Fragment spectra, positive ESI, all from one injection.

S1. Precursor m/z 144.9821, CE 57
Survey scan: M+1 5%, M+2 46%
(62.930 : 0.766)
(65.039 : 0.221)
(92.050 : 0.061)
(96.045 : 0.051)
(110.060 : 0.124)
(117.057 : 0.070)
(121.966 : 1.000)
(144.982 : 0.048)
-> Likely inorganic or metal-containing ion. A better scan would help confirm this. (p = 0.78). Retention time: 1.5 min.

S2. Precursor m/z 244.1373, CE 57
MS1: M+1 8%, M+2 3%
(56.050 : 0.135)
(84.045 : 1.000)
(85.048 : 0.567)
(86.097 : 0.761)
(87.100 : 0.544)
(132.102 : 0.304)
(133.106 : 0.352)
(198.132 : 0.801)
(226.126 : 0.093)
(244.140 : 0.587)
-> The ion is C11H19N2O4+. What was isolated is the M+1 isotope of that ion. Retention time: 1.5 min.

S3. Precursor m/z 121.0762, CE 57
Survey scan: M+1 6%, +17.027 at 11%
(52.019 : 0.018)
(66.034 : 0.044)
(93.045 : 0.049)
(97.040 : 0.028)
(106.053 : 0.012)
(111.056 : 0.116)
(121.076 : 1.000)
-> Tentative composition C7H9N2+. Retention time: 1.6 min.

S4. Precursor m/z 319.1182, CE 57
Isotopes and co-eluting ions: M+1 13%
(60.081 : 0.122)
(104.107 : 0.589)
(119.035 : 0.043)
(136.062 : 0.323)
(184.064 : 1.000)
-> Fragments with one fitting formula: 136.062 C5H6N5+, 104.107 C5H14NO+, 60.081 C3H10N+. Commonly read as 136.062 (protonated adenine), 104.107 (choline), though other structures fit. Retention time: 1.6 min.

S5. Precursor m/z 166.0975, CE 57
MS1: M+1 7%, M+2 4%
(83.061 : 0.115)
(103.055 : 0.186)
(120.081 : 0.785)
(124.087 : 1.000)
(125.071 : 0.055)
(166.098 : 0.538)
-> Ion C8H12N3O+, likely [M+H]+ of C8H11N3O; structure open. (p = 0.72). Retention time: 1.6 min.
Peak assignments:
- m/z 83.061 C4H7N2+ (loss of C4H5NO)
- m/z 124.087 C6H10N3+ (loss of C2H2O)
- m/z 125.071 C6H9N2O+ (loss of C2H3N)
- m/z 166.098 C8H12N3O+ precursor

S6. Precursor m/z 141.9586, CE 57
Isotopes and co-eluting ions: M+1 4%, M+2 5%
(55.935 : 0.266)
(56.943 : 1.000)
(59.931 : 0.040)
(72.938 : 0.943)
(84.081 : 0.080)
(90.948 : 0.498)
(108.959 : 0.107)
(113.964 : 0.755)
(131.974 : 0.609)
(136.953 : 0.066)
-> Likely inorganic or metal-containing ion. (p = 0.80). Retention time: 1.6 min.

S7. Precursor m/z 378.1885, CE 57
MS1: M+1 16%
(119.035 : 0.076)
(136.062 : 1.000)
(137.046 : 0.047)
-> Fragments with one fitting formula: 136.062 C5H6N5+, 119.035 C5H3N4+. Commonly read as 136.062 (protonated adenine), though other structures fit. Retention time: 1.6 min.

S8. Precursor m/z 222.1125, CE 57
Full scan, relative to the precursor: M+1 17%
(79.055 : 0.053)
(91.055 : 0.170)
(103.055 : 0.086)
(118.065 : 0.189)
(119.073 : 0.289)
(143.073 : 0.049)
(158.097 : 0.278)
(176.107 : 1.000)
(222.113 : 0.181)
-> Tentatively 2-(2-oxopropylamino)-3-phenylpropanoic acid, CC(=O)CNC(Cc1ccccc1)C(=O)O (C12H15NO3, [M+H]+). Likely class: Carboxylic acids and derivatives. (p = 0.65). Retention time: 1.6 min.
Structure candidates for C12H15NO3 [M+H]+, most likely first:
- 2-(2-oxopropylamino)-3-phenylpropanoic acid, CC(=O)CNC(Cc1ccccc1)C(=O)O, p=0.65
- other, p=0.35
Peak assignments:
- m/z 79.055 C6H7+
- m/z 91.055 C7H7+
- m/z 103.055 C8H7+
- m/z 118.065 C8H8N+
- m/z 119.073 C8H9N+•
- m/z 158.097 C11H12N+ (loss of CH2O2 + H2O)
- m/z 176.107 C11H14NO+ (loss of CH2O2)
- m/z 222.113 C12H16NO3+ precursor

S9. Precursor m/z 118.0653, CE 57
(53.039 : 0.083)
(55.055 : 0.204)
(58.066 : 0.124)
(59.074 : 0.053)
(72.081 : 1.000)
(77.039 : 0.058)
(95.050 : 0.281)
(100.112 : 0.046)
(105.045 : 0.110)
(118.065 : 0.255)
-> The ion is C8H8N+. May be an in-source fragment. Much of the strong signal is not assigned to this ion. The spectrum may be mixed. Retention time: 1.6 min.

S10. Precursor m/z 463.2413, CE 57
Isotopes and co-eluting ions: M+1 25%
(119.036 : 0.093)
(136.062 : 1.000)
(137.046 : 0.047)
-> Fragments with one fitting formula: 136.062 C5H6N5+, 119.036 C5H3N4+. Commonly read as 136.062 (protonated adenine), though other structures fit. Ranked ion formulas (unconfirmed): C20H31N8O5+, score 0.08. Retention time: 1.6 min.

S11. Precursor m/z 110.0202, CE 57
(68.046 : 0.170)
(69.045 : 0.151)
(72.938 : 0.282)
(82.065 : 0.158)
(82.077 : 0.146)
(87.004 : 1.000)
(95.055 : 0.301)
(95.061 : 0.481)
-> Probably not a sample metabolite as such: magnesium adduct ion, MgC2H4N3O+. A better scan would help confirm this. (p = 0.90). Retention time: 1.6 min.

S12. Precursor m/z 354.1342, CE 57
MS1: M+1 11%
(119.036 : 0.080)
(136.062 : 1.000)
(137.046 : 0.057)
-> Fragments with one fitting formula: 136.062 C5H6N5+, 119.036 C5H3N4+. Commonly read as 136.062 (protonated adenine), though other structures fit. Retention time: 1.7 min.

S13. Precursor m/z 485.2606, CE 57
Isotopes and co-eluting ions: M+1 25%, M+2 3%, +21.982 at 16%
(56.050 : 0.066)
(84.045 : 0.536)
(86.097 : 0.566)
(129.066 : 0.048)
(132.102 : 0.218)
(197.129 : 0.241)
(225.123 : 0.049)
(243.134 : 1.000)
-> Tentative composition C22H37N4O8+. (p = 0.90). Retention time: 1.7 min.
Peak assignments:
- m/z 56.050 C3H6N+
- m/z 84.045 C4H6NO+
- m/z 86.097 C5H12N+
- m/z 129.066 C5H9N2O2+
- m/z 132.102 C6H14NO2+
- m/z 197.129 C10H17N2O2+
- m/z 225.123 C11H17N2O3+
- m/z 243.134 C11H19N2O4+

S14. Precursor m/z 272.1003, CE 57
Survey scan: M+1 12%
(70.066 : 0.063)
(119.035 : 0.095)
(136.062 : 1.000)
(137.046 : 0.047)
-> Fragments with one fitting formula: 136.062 C5H6N5+, 119.035 C5H3N4+, 70.066 C4H8N+. Commonly read as 136.062 (protonated adenine), though other structures fit. Retention time: 1.7 min.

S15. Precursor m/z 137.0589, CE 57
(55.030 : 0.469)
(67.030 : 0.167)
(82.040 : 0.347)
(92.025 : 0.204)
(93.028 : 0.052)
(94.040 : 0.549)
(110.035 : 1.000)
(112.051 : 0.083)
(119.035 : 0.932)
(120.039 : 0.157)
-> Fragments with one fitting formula: 110.035 C4H4N3O+, 94.040 C4H4N3+, 92.025 C4H2N3+, 82.040 C3H4N3+, 67.030 C3H3N2+. The spectrum may be mixed. Retention time: 1.7 min.

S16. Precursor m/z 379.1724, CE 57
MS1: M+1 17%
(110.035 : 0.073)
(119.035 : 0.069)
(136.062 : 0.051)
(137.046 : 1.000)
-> Tentative composition C16H23N6O5+. (p = 0.51). Retention time: 1.7 min.
Peak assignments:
- m/z 110.035 C4H4N3O+
- m/z 119.035 C5H3N4+
- m/z 136.062 C5H6N5+
- m/z 137.046 C5H5N4O+

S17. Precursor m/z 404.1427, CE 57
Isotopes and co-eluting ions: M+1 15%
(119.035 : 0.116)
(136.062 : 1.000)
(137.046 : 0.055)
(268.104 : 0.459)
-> Ranked ion formulas (unconfirmed): C15H18N9O5+, score 0.66. Top candidate: [M+H]+ of C15H17N9O5. If C15H18N9O5+: assigned ions: 268.104 C10H14N5O4+, 136.062 C5H6N5+, 119.035 C5H3N4+. Retention time: 1.7 min.

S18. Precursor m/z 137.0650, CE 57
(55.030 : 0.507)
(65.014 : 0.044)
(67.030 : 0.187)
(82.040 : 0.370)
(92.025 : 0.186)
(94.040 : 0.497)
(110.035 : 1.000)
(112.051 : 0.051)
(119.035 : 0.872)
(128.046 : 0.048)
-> The ion is C5H6N5+. Likely class: Imidazopyrimidines. What was isolated is the M+1 isotope of that ion. (p = 0.92) The spectrum may be mixed. Retention time: 1.7 min.

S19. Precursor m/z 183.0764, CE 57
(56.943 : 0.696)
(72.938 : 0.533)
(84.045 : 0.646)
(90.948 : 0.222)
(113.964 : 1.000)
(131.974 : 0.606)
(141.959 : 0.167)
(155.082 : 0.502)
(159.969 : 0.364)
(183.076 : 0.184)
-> The ion is C8H11N2O3+. This ion alone may not settle the call. Much of the strong signal is not assigned to this ion. The spectrum may be mixed. Retention time: 1.7 min.

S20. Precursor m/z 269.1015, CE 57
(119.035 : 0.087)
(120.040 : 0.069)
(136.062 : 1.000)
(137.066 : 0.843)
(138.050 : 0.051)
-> Fragments with one fitting formula: 136.062 C5H6N5+, 119.035 C5H3N4+. Commonly read as 136.062 (protonated adenine), though other structures fit. The spectrum may be mixed. Retention time: 1.7 min.

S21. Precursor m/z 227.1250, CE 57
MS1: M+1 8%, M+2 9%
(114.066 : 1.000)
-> The ion is C8H15N6O2+. (p = 0.99). Retention time: 1.7 min.
Peak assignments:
- m/z 114.066 C4H8N3O+

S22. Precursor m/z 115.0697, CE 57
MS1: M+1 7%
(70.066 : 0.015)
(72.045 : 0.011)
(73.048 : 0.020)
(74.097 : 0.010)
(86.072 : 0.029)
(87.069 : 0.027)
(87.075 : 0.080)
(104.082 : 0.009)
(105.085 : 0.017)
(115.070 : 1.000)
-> The ion is C4H8N3O+. What was isolated is the M+1 isotope of that ion. Retention time: 1.7 min.

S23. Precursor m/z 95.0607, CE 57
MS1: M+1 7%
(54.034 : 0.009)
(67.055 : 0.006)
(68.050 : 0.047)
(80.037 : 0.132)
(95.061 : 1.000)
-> Ion C5H7N2+, likely [M+H]+ of C5H6N2; structure open. (p = 0.88). Retention time: 1.7 min.
Structure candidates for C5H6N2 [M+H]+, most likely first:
- 2-methylpyrazine, Cc1cnccn1, p=0.30
- other, p=0.70
Peak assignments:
- m/z 54.034 C3H4N+ (loss of C2H3N)
- m/z 68.050 C4H6N+ (loss of HCN)
- m/z 80.037 C4H4N2+•
- m/z 95.061 C5H7N2+ precursor

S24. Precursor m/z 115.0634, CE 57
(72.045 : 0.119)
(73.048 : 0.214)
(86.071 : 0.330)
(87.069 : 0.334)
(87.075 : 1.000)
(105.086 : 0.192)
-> Precursor loses CO to 87.069. Fragments with one fitting formula: 72.045 C3H6NO+. The spectrum may be mixed. Retention time: 1.7 min.

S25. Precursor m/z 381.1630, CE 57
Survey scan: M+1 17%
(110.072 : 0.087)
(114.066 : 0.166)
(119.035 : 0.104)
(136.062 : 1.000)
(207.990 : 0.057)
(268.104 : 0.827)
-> Fragments with one fitting formula: 136.062 C5H6N5+, 119.035 C5H3N4+, 114.066 C4H8N3O+, 110.072 C5H8N3+. Commonly read as 136.062 (protonated adenine), though other structures fit. Retention time: 1.7 min.

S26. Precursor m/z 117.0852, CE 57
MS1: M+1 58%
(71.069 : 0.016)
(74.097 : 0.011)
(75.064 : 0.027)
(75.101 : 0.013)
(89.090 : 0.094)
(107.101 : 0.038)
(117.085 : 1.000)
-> Precursor loses CO to 89.090. Retention time: 1.7 min.

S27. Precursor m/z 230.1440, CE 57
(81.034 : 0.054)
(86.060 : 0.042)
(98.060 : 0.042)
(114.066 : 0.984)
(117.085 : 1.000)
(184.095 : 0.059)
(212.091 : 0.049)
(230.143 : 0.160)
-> No confident match or formula. Retention time: 1.8 min.

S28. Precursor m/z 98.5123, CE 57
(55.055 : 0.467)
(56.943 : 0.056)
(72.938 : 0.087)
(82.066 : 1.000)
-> Unknown. Retention time: 1.8 min.

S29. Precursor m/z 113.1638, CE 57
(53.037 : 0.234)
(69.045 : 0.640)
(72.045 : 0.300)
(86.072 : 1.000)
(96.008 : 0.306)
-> No annotation. Retention time: 1.8 min.

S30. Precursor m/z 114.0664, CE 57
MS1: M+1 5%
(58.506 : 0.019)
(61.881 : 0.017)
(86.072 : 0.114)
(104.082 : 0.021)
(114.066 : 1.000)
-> The ion is C4H8N3O+. May be an in-source fragment. (p = 1.00). Retention time: 1.8 min.
Peak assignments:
- m/z 86.072 C3H8N3+ (loss of CO)
- m/z 114.066 C4H8N3O+ precursor

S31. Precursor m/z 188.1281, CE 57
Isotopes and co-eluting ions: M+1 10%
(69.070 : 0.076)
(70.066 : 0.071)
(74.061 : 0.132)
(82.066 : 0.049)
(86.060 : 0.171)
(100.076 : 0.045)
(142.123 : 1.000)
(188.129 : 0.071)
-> [M+H]+ of C9H17NO3; probably 4-methyl-2-(2-oxopropylamino)pentanoic acid, CC(=O)CNC(CC(C)C)C(=O)O or a near isomer. (p = 0.75). Retention time: 1.8 min.
Structure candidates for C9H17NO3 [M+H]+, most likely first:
- 4-methyl-2-(2-oxopropylamino)pentanoic acid, CC(=O)CNC(CC(C)C)C(=O)O, p=0.75
- CC(C)CC(NC(C)C=O)C(=O)O, p=0.06
- other, p=0.19
Peak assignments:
- m/z 69.070 C5H9+
- m/z 70.066 C4H8N+
- m/z 74.061 C3H8NO+
- m/z 82.066 C5H8N+
- m/z 86.060 C4H8NO+
- m/z 100.076 C5H10NO+ (loss of C4H8O2)
- m/z 142.123 C8H16NO+ (loss of CH2O2)
- m/z 188.129 C9H18NO3+ precursor

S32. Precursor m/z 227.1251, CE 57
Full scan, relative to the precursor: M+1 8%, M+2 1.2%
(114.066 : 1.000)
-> The ion is C8H15N6O2+. A better scan would help confirm this. (p = 0.97). Retention time: 1.8 min.
Peak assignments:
- m/z 114.066 C4H8N3O+

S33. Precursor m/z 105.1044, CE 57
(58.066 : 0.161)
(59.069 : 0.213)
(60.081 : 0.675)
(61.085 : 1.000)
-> Fragments with one fitting formula: 60.081 C3H10N+, 58.066 C3H8N+. The spectrum may be mixed. Retention time: 1.8 min.

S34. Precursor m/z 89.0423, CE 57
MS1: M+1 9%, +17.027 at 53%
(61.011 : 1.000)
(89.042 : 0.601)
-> Ion C4H9S+, likely [M+H]+ of C4H8S; structure open. (p = 0.75). Retention time: 1.8 min.
Structure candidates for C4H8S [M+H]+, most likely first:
- Tetrahydrothiophene, C1CCSC1, p=0.40
- CS12CC1C2, p=0.04
- but-2-ene-2-thiol, CC=C(C)S, p=0.03
- 1-(methylthio)prop-1-ene, CC=CSC, p=0.03
- other, p=0.50
Peak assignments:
- m/z 61.011 C2H5S+ (loss of C2H4)
- m/z 89.042 C4H9S+ precursor

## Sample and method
Mass spectrometer: Thermo Q Exactive HF hybrid Orbitrap
Run details: run type: medium control; dose: 20 µM; material: bacterial growth medium; treatment: Trihexyphenidylhydrochloride; medium: Brain Heart Infusion; chromatography: HILIC; ACQUITY UPLC BEH Amide (150 x 2.1mm,1.7um)
Dataset: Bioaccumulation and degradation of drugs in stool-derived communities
